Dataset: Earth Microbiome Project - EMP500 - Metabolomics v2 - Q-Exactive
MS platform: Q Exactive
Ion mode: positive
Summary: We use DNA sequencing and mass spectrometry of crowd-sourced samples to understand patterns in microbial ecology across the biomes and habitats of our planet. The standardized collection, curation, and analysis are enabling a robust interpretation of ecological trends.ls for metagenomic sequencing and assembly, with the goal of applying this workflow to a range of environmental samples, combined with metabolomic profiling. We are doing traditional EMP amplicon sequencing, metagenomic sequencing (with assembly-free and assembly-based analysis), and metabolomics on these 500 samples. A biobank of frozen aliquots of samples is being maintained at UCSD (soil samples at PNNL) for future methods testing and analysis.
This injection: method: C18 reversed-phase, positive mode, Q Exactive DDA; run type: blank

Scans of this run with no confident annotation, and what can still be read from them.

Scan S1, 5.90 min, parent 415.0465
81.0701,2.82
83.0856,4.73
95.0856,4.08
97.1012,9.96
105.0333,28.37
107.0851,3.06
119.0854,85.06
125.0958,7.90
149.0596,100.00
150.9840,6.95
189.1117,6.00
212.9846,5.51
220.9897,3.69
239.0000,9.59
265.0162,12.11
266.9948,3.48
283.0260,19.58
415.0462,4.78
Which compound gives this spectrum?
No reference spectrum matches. No confident formula. Fragments with one fitting formula: 125.0958 C8H13O+, 119.0854 C9H11+, 97.1012 C7H13+.

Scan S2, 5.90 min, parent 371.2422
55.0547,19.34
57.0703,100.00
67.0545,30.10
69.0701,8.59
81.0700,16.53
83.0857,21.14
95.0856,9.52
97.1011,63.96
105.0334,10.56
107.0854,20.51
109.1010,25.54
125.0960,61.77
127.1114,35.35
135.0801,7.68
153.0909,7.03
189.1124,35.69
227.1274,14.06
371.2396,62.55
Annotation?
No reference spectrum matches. Candidate ion formulas, none certain: C20H35O6+ 0.87. Top candidate: [M+H]+ of C20H34O6. If C20H35O6+: fragments: 227.1274 C12H19O4+, 189.1124 C9H17O4+, 153.0909 C9H13O2+, 135.0801 C9H11O+, 127.1114 C8H15O+, 125.0960 C8H13O+, 109.1010 C8H13+, 107.0854 C8H11+, 105.0334 C7H5O+, 97.1011 C7H13+, 95.0856 C7H11+, 83.0857 C6H11+, 81.0700 C6H9+, 69.0701 C5H9+, 67.0545 C5H7+, 57.0703 C4H9+, 55.0547 C4H7+.

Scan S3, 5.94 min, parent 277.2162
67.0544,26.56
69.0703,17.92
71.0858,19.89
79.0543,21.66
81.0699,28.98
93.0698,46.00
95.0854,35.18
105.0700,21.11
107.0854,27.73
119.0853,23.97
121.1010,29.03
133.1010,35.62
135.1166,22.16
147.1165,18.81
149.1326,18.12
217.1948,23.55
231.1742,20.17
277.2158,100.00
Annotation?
Composition C18H29O2+; not identified further. Likely class: Fatty Acyls. A better scan would help confirm this. Confidence 0.98.
Peaks:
  67.0544 = C5H7+
  69.0703 = C5H9+
  71.0858 = C5H11+
  79.0543 = C6H7+ (loss of C12H22O2)
  81.0699 = C6H9+ (loss of C12H20O2)
  93.0698 = C7H9+ (loss of C11H20O2)
  95.0854 = C7H11+ (loss of C11H18O2)
  105.0700 = C8H9+ (loss of C10H20O2)
  107.0854 = C8H11+ (loss of C10H18O2)
  119.0853 = C9H11+ (loss of C9H18O2)
  121.1010 = C9H13+ (loss of C9H16O2)
  133.1010 = C10H13+ (loss of C8H16O2)
  135.1166 = C10H15+ (loss of C8H14O2)
  147.1165 = C11H15+ (loss of C7H14O2)
  149.1326 = C11H17+ (loss of C7H12O2)
  217.1948 = C16H25+ (loss of C2H4O2)
  231.1742 = C16H23O+ (loss of C2H6O)
  277.2158 = precursor

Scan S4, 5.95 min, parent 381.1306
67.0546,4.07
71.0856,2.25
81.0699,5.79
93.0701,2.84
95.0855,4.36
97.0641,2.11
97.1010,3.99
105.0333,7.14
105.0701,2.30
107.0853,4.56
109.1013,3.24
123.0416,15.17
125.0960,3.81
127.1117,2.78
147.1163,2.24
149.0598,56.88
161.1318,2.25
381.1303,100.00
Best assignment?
[M+Na]+ of C20H22O6; best candidate, uncertain: Triethylene glycol dibenzoate, O=C(OCCOCCOCCOC(=O)c1ccccc1)c1ccccc1. Likely class: Benzene and substituted derivatives. Confidence 0.66.
Peaks:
  67.0546 = C5H7+
  81.0699 = C6H9+
  93.0701 = C7H9+
  95.0855 = C7H11+
  97.1010 = C7H13+
  105.0333 = C7H5O+
  105.0701 = C8H9+
  107.0853 = C8H11+
  109.1013 = C8H13+
  123.0416 = C5H8NaO2+
  125.0960 = C8H13O+
  127.1117 = C8H15O+
  149.0598 = C9H9O2+
  381.1303 = precursor
Possible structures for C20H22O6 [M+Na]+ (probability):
  Triethylene glycol dibenzoate, O=C(OCCOCCOCCOC(=O)c1ccccc1)c1ccccc1, p=66%
  not listed, p=34%

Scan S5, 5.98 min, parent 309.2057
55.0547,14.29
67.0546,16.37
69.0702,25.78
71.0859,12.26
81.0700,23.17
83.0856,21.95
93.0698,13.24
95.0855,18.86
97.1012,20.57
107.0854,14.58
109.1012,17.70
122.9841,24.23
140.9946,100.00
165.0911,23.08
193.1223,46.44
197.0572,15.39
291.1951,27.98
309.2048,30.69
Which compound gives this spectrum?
Ion formula probably C18H29O4+. Confidence 0.81.
Peaks:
  55.0547 = C4H7+
  67.0546 = C5H7+
  69.0702 = C5H9+
  71.0859 = C5H11+
  81.0700 = C6H9+
  83.0856 = C6H11+
  93.0698 = C7H9+
  95.0855 = C7H11+
  97.1012 = C7H13+
  107.0854 = C8H11+
  109.1012 = C8H13+
  165.0911 = C10H13O2+ (loss of C8H16O2)
  193.1223 = C12H17O2+ (loss of C6H12O2)
  291.1951 = C18H27O3+ (loss of H2O)
  309.2048 = precursor

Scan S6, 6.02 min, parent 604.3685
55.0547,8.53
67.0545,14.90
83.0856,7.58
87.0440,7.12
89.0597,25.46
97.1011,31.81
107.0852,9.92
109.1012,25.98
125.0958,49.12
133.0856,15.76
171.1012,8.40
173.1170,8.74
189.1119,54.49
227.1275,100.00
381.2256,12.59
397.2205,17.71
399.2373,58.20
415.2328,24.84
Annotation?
Ion formula probably C30H54NO11+.
Peaks:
  55.0547 = C4H7+
  67.0545 = C5H7+
  83.0856 = C6H11+
  87.0440 = C4H7O2+
  89.0597 = C4H9O2+
  97.1011 = C7H13+
  107.0852 = C8H11+
  109.1012 = C8H13+
  125.0958 = C8H13O+
  133.0856 = C6H13O3+
  171.1012 = C9H15O3+
  173.1170 = C9H17O3+
  189.1119 = C9H17O4+
  227.1275 = C12H19O4+
  381.2256 = C21H33O6+
  397.2205 = C21H33O7+
  399.2373 = C21H35O7+
  415.2328 = C21H35O8+ (loss of C9H19NO3)

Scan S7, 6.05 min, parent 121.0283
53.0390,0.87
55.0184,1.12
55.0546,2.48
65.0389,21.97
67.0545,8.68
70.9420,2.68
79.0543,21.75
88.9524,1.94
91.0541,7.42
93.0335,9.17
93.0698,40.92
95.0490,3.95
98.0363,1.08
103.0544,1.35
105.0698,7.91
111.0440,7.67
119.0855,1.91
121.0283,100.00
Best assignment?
Composition C7H5O2+; not identified further.

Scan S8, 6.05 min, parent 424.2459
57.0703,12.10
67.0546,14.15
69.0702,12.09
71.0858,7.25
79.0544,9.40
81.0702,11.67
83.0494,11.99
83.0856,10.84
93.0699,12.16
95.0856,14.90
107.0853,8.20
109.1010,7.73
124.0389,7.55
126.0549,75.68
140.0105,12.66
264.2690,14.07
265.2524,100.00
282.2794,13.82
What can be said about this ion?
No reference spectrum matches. Candidate ion formulas, none certain: C19H39NO7P+ 0.61. Top candidate: [M+H]+ of C19H38NO7P. If C19H39NO7P+: fragments: 282.2794 C18H36NO+, 265.2524 C18H33O+, 264.2690 C18H34N+, 140.0105 C2H7NO4P+, 126.0549 C6H8NO2+, 124.0389 C6H6NO2+, 109.1010 C8H13+, 107.0853 C8H11+, 95.0856 C7H11+, 93.0699 C7H9+, 83.0856 C6H11+, 83.0494 C5H7O+, 81.0702 C6H9+, 79.0544 C6H7+, 71.0858 C5H11+, 69.0702 C5H9+, 67.0546 C5H7+, 57.0703 C4H9+.
